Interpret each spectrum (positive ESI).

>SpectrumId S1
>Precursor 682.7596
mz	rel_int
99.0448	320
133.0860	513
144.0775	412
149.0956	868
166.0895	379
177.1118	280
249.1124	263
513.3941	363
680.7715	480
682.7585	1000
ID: By mass alone: 99.0448 C5H7O2+. Eluted at 11.8 min.

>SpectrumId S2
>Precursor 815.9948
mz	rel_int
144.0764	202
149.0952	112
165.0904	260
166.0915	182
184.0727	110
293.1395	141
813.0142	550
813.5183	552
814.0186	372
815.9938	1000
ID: By mass alone: 144.0764 C5H10N3O2+. Eluted at 11.5 min.

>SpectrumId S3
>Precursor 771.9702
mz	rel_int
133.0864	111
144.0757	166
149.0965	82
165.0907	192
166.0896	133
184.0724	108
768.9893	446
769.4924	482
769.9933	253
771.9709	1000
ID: By mass alone: 149.0965 C10H13O+, 144.0757 C5H10N3O2+, 133.0864 C6H13O3+. Possible markers: 133.0864 (polyethylene glycol unit). Eluted at 11.6 min.

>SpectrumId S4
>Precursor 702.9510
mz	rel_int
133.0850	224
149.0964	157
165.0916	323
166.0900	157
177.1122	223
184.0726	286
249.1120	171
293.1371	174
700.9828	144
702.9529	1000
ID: By mass alone: 149.0964 C10H13O+. Eluted at 11.7 min.

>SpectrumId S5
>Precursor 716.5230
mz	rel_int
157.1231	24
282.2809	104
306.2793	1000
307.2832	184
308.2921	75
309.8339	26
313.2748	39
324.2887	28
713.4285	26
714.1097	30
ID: Tentative composition C44H71NNaO5+. Another ion of the same compound would help confirm this. Eluted at 11.8 min.
Fragment ions: 306.2793 C20H36NO+ | 308.2921 C18H39NNaO+

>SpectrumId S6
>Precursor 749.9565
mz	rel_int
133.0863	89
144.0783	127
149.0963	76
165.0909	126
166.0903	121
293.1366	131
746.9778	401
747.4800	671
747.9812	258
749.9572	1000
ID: By mass alone: 149.0963 C10H13O+, 133.0863 C6H13O3+. Eluted at 11.6 min.

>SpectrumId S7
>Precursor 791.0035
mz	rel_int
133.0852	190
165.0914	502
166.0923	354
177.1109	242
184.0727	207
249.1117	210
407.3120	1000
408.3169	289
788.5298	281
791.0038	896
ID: No annotation. Eluted at 11.5 min.

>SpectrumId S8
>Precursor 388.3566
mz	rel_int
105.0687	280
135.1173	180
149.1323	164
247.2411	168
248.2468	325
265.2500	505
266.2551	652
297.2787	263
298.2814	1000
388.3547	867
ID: By mass alone: 149.1323 C11H17+, 135.1173 C10H15+. Eluted at 11.5 min.

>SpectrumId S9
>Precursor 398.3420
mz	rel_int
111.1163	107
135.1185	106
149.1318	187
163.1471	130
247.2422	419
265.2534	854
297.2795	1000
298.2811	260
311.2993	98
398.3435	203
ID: Tentative composition C27H44NO+. This scan alone may not settle the call. Eluted at 11.8 min.
Fragment ions: 111.1163 C8H15+ | 149.1318 C11H17+ | 163.1471 C12H19+ | 247.2422 C18H31+ | 265.2534 C18H33O+ | 398.3435 C27H44NO+ (precursor)

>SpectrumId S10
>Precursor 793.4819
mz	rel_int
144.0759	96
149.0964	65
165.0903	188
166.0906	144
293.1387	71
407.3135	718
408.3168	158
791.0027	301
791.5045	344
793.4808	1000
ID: By mass alone: 149.0964 C10H13O+, 144.0759 C5H10N3O2+. Eluted at 11.5 min.

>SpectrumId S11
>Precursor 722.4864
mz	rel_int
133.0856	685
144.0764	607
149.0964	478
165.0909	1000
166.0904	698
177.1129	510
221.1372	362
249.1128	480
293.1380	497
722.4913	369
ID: By mass alone: 149.0964 C10H13O+, 144.0764 C5H10N3O2+. Eluted at 11.6 min.

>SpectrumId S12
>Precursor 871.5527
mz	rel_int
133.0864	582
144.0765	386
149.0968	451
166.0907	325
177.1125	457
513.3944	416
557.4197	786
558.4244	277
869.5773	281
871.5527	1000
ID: By mass alone: 149.0968 C10H13O+, 133.0864 C6H13O3+. Possible markers: 133.0864 (polyethylene glycol unit). Eluted at 12.0 min.

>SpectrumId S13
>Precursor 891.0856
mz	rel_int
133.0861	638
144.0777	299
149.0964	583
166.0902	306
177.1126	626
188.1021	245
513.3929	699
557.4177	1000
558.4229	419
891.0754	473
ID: By mass alone: 149.0964 C10H13O+, 133.0861 C6H13O3+. Possible markers: 133.0861 (polyethylene glycol unit). Eluted at 12.0 min.

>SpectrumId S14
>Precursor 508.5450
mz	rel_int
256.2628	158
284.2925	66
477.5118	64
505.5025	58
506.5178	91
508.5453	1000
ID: Composition C34H70NO+; not identified further. Eluted at 11.8 min.

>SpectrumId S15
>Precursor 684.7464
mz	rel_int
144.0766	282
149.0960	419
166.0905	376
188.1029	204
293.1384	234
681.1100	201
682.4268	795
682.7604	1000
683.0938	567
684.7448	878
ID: No annotation. Eluted at 11.9 min.

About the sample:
Sample origin: Homo sapiens
Acquired on: maXis
Study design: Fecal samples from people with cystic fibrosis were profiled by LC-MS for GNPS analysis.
Run details: material: feces; clinical group: cystic fibrosis
Title: CF Fecal study
